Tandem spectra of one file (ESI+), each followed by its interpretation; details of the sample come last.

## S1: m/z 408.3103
357.277(290)
355.262(999) "C24H35O2+ loss of 2 H2O + NH3"
337.251(587) "C24H33O+ loss of H9NO3"
309.256(754) "C23H33+ loss of CH9NO4"
245.156(258)
215.181(312)
199.148(267) "C15H19+"
147.117(498) "C11H15+"
145.102(450) "C11H13+"
133.103(286)
Call: [M+NH4]+ of C24H38O4; best candidate, uncertain: 12-Ketolithocholic acid, CC(CCC(=O)O)C1CCC2C3CCC4CC(O)CCC4(C)C3CC(=O)C12C. Likely class: Steroids and steroid derivatives. Estimated probability 0.54. RT 185 s.
Candidates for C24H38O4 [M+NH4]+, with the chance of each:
  12-Ketolithocholic acid, CC(CCC(=O)O)C1CCC2C3CCC4CC(O)CCC4(C)C3CC(=O)C12C: 54%
  7beta-Hydroxy-12-oxo-5beta-cholan-24-oic Acid, CC(CCC(=O)O)C1CCC2C3C(O)CC4CCCCC4(C)C3CC(=O)C12C: 7%
  3a,7k-chenodeoxy-cholic-acid, CC(CCC(=O)O)C1CCC2C3C(=O)CC4CC(O)CCC4(C)C3CCC12C: 6%
  other: 33%

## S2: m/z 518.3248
458.250(36)
311.260(62) "C19H35O3+"
264.270(56) "C18H34N+"
185.079(58)
184.074(999) "C5H15NO4P+"
146.981(63)
124.999(51) "C2H6O4P+"
104.107(99) "C5H14NO+"
91.052(36)
86.096(61) "C5H12N+"
Call: Probably LPC 18:3, C26H48NO7P, as [M+H]+. Estimated probability 0.71. RT 186 s.

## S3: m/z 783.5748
391.283(81) "C24H39O4+"
374.277(78)
373.274(278) "C24H37O3+"
371.257(68) "C24H35O3+"
358.282(221)
357.279(999) "C24H37O2+"
356.266(70)
355.263(362) "C24H35O2+"
337.253(107) "C24H33O+"
309.258(96) "C23H33+"
Call: [M+H]+ of C48H78O8; a weak lead is CC(CCC(=O)O)C1CCC2C3C(O)CC4CC(OC(=O)CCC(C)C5CCC6C7C(O)CC8CC(O)CCC8(C)C7CC(O)C56C)CCC4(C)C3CCC12C or something close to it. Estimated probability 0.51. RT 187 s.
Candidates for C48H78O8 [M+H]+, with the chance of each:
  CC(CCC(=O)O)C1CCC2C3C(O)CC4CC(OC(=O)CCC(C)C5CCC6C7C(O)CC8CC(O)CCC8(C)C7CC(O)C56C)CCC4(C)C3CCC12C: 38%
  CC(CCC(=O)OC1CCC2(C)C(C1)CC(O)C1C2CC(O)C2(C)C(C(C)CCC(=O)O)CCC12)C1CCC2C3CCC4CC(O)CCC4(C)C3CC(O)C12C: 10%
  CC(CCC(=O)OC1CCC2(C)C(C1)CC(O)C1C2CC(O)C2(C)C(C(C)CCC(=O)O)CCC12)C1CCC2C3C(O)CC4CC(O)CCC4(C)C3CCC12C: 7%
  other: 45%

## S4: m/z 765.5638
375.210(161) "C29H27+"
374.274(202)
373.271(234)
358.283(242)
357.278(999) "C24H37O2+"
356.264(150)
355.262(283) "C24H35O2+"
339.268(145) "C24H35O+"
184.074(167) "C9H12O4+•"
147.116(146) "C11H15+"
Call: Ion formula probably C48H77O7+. Likely class: Steroids and steroid derivatives. Estimated probability 0.79. RT 187 s.

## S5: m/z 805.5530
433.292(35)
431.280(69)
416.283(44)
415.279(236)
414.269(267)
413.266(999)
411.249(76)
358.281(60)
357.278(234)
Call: Ion formula probably C48H76NaO8+. What was isolated is the M+2 isotope of that ion. Estimated probability 0.52. RT 189 s.

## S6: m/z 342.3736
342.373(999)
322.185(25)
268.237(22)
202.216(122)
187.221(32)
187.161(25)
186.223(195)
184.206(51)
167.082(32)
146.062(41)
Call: Ion formula probably C22H48NO+. This scan alone may not settle the call. RT 201 s.

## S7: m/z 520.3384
520.337(53) "C26H51NO7P+ (precursor)"
460.250(32)
459.246(108)
313.273(92) "C19H37O3+"
185.077(55)
184.074(999) "C5H15NO4P+"
146.982(86)
125.000(65) "C2H6O4P+"
104.107(131) "C5H14NO+"
86.097(52) "C5H12N+"
Call: A weak lead: LPC 18:2, C26H50NO7P, [M+H]+. Estimated probability 0.54. RT 207 s.

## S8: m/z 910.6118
520.328(84)
519.324(283)
518.320(999) "C24H50NNaO7P+"
460.250(108)
459.248(384)
313.273(40)
146.982(102) "C2H5NaO4P+"
104.107(119) "C5H14NO+"
Call: Ion formula probably C48H90NNaO11P+. This ion alone may not settle the call. Estimated probability 0.73. RT 207 s.

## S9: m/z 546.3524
546.347(37)
544.330(32)
486.267(56)
485.263(100)
339.290(146) "C21H39O3+"
185.077(52)
184.074(999) "C5H15NO4P+"
146.983(148)
104.107(54) "C5H14NO+"
86.095(46)
Call: Probably LPC 20:3, C28H52NO7P, as [M+H]+. This scan alone may not settle the call. Estimated probability 0.71. RT 219 s.

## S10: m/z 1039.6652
1039.670(312) "C52H101N2O14P2+ (precursor)"
546.352(246)
545.339(314)
544.336(928)
519.323(254)
518.320(999)
485.265(444)
459.247(493)
184.074(921) "C5H15NO4P+"
104.107(541) "C5H14NO+"
Call: A weak lead: LPC 18:2, C26H50NO7P, [2M+H]+. This ion alone may not settle the call. Estimated probability 0.63. RT 221 s.

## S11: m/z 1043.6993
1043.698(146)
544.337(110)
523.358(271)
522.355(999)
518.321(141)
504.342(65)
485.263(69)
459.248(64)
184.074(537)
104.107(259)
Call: Ion formula C52H105N2O14P2+; adduct and structure open. Some main peaks are unassigned, so the spectrum may be mixed. RT 225 s.

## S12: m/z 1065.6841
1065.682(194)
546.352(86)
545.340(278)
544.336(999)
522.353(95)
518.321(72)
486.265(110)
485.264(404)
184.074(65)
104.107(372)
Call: Ion formula C52H104N2NaO14P2+; adduct and structure open. Some main peaks are unassigned, so the spectrum may be mixed. RT 225 s.

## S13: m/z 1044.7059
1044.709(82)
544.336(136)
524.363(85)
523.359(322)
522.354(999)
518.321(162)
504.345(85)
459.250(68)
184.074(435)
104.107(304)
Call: Ion formula probably C52H105N2O14P2+. What was isolated is the M+1 isotope of that ion. RT 228 s.

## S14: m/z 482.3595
482.359(233) "C24H53NO6P+ (precursor)"
480.349(152)
339.289(168) "C21H39O3+"
240.101(153)
185.075(168)
184.074(999) "C5H15NO4P+"
181.026(131) "C5H10O5P+"
125.001(410) "C2H6O4P+"
104.107(766) "C5H14NO+"
86.095(137)
Call: Probably LPC O-16:0, C24H52NO6P, as [M+H]+. Estimated probability 0.72. RT 230 s.

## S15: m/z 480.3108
339.286(415)
240.101(287)
205.125(241)
203.105(257)
184.074(999) "C5H15NO4P+"
165.092(197)
163.111(160)
125.001(331)
104.108(385) "C5H14NO+"
86.096(211) "C5H12N+"
Call: Ion formula probably C23H47NO7P+. This scan alone may not settle the call. Estimated probability 0.69. RT 233 s.

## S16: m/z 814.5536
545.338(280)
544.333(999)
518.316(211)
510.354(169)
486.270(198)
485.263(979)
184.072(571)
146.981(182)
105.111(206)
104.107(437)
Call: Fragments with one fitting formula: 104.107 C5H14NO+. Formula: undetermined. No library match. RT 234 s.

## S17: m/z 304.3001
304.301(434) "C21H38N+ (precursor)"
284.298(54)
266.282(44)
254.286(46)
213.242(232)
212.237(999) "C14H30N+ loss of C7H8"
184.074(55)
155.024(31)
92.056(156)
91.054(771) "C7H7+"
Call: Ion formula C21H38N+; adduct and structure open. Likely class: Benzene and substituted derivatives. This scan alone may not settle the call. Estimated probability 0.98. RT 236 s.

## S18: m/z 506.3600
506.361(49) "C26H53NO6P+ (precursor)"
327.291(40)
258.110(35)
184.075(999) "C12H10NO+"
125.002(116)
104.108(196) "C5H14NO+"
86.096(57) "C5H12N+"
Call: A weak lead: LPC O-18:2, C26H52NO6P, [M+H]+. Estimated probability 0.69. RT 238 s.

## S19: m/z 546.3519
488.280(193)
487.279(921) "C23H45NaO7P+ loss of C3H9N"
485.265(226)
341.304(888) "C21H41O3+"
184.075(504) "C12H10NO+"
164.993(176) "C2H7NaO5P+"
146.982(999) "C2H5NaO4P+"
109.104(148)
104.107(313) "C5H14NO+"
95.087(145)
Call: Probably LPC 18:0, C26H54NO7P, as [M+Na]+. Estimated probability 0.74. RT 246 s.

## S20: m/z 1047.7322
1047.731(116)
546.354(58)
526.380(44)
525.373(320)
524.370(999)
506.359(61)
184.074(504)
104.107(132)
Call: Ion formula C52H109N2O14P2+; adduct and structure open. Some main peaks are unassigned, so the spectrum may be mixed. RT 251 s.

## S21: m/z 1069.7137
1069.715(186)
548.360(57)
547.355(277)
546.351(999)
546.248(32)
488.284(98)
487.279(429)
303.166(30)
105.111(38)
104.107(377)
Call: Ion formula C52H108N2NaO14P2+; adduct and structure open. Some main peaks are unassigned, so the spectrum may be mixed. RT 255 s.

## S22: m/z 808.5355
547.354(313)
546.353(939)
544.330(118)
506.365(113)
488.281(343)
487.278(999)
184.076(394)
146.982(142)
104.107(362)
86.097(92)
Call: Fragments with one fitting formula: 104.107 C5H14NO+, 86.097 C5H12N+. Formula: undetermined. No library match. RT 256 s.

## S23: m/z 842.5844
548.358(63)
547.354(284)
546.352(999)
489.286(45)
488.284(173)
487.278(594)
341.304(61) "C21H41O3+"
184.073(46) "C5H15NO4P+"
105.111(31)
104.106(576) "C5H14NO+"
Call: Ion formula probably C46H85NO10P+. This scan alone may not settle the call. Estimated probability 0.63. RT 257 s.

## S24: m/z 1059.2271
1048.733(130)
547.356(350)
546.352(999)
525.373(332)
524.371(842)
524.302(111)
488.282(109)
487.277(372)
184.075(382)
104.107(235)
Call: Fragments with one fitting formula: 104.107 C5H14NO+. Formula: undetermined. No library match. RT 259 s.

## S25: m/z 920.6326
547.356(224)
546.353(999)
525.372(34)
524.370(79)
489.281(38)
488.282(147)
487.280(422) "C25H44O7P+"
341.307(33)
184.073(44) "C5H15NO4P+"
104.106(283) "C5H14NO+"
Call: Ion formula probably C52H91NO10P+. This scan alone may not settle the call. Estimated probability 0.73. RT 262 s.

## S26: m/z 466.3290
464.302(144)
419.255(177)
392.293(116) "C20H43NO4P+ loss of C3H6O2"
339.300(100)
312.325(235) "C20H42NO+"
295.318(365)
294.314(999) "C20H40N+"
155.008(193)
150.103(223)
149.097(518) "C10H13O+"
Call: Probably LPE O-18:1, C23H48NO6P, as [M+H]+. Estimated probability 0.76. RT 264 s.

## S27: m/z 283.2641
139.111(314) "C9H15O+"
135.116(776) "C10H15+"
121.100(701) "C9H13+"
111.080(370) "C7H11O+"
109.101(310) "C8H13+"
107.086(999) "C8H11+"
97.100(274) "C7H13+"
97.065(432) "C6H9O+"
95.085(462) "C7H11+"
93.070(631) "C7H9+"
Call: C18H35O2+; most likely C18H34O2 as [M+H]+. No structure assigned. Estimated probability 0.85. RT 266 s.

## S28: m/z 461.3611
205.122(197) "C13H17O2+"
189.129(113)
179.116(89)
177.092(172)
166.093(122)
165.092(999) "C10H13O2+"
163.114(107)
149.099(109)
139.071(85)
81.072(97)
Call: Ion formula C29H49O4+; adduct and structure open. This scan alone may not settle the call. Estimated probability 0.93. RT 276 s.
Candidates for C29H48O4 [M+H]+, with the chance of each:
  13'-carboxy-alpha-tocopherol, Cc1c(C)c2c(c(C)c1O)CCC(C)(CCCC(C)CCCC(C)CCCC(C)C(=O)O)O2: 17%
  other: 83%

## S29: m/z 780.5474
780.546(128) "C44H79NO8P+ (precursor)"
723.484(83)
721.473(138)
599.481(91)
598.491(104)
597.483(163)
575.501(125) "C37H67O4+"
184.074(999) "C5H15NO4P+"
164.994(95) "C4H6O5P+"
146.983(303)
Call: C44H79NO8P+; most likely C44H78NO8P as [M+H]+. No structure assigned. This scan alone may not settle the call. Estimated probability 0.83. RT 278 s.

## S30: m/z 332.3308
332.330(601) "C23H42N+ (precursor)"
242.273(68)
241.272(205)
240.269(999) "C16H34N+ loss of C7H8"
119.084(110)
107.054(53)
92.057(46)
92.038(51)
91.055(617) "C7H7+"
90.979(47)
Call: Likely Benzyl-dimethyl-tetradecylammonium, CCCCCCCCCCCCCC[N+](C)(C)Cc1ccccc1 or a close isomer (C23H42N, [M]+). Likely class: Benzene and substituted derivatives. This scan alone may not settle the call. Estimated probability 0.90. RT 287 s.
Candidates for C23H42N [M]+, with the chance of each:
  Benzyl-dimethyl-tetradecylammonium, CCCCCCCCCCCCCC[N+](C)(C)Cc1ccccc1: 90%
  other: 10%

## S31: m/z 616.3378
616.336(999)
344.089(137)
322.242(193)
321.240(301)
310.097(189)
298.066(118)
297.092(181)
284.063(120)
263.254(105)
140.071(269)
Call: Fragments with one fitting formula: 140.071 C7H10NO2+. Formula: undetermined. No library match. RT 288 s.

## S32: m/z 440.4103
341.321(309) "C25H41+ loss of C2H13NO3"
340.322(999) "C21H42NO2+"
300.287(251)
284.264(275)
283.264(900) "C18H35O2+"
188.071(403)
155.011(442)
146.061(198)
116.997(200)
98.985(145)
Call: Ion formula probably C27H54NO3+. Estimated probability 0.54. RT 305 s.

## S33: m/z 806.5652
806.577(97) "C46H81NO8P+ (precursor)"
625.520(56)
623.498(107)
603.547(51)
204.090(37)
185.078(93)
184.074(999) "C5H15NO4P+"
164.994(46) "C4H6O5P+"
146.983(136)
86.097(61) "C5H12N+"
Call: C46H81NO8P+; most likely C46H80NO8P as [M+H]+. No structure assigned. Likely class: Glycerophospholipids. Estimated probability 0.84. RT 312 s.

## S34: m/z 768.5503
768.541(223)
710.511(174) "C40H73NO7P+ loss of C3H6O"
709.473(277)
585.488(196) "C38H65O4+"
563.505(301) "C36H67O4+"
185.082(132)
184.073(919) "C5H15NO4P+"
164.996(132)
146.982(999)
86.095(196) "C5H12N+"
Call: Ion formula probably C43H79NO8P+. Likely class: Glycerophospholipids. Estimated probability 0.66. RT 325 s.

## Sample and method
Source: Mus musculus
Acquired on: impact
Material: feces
Genotype: ApoE knockout
Data set: ApoE-Knockout Mice Hypoxia Antibiotics
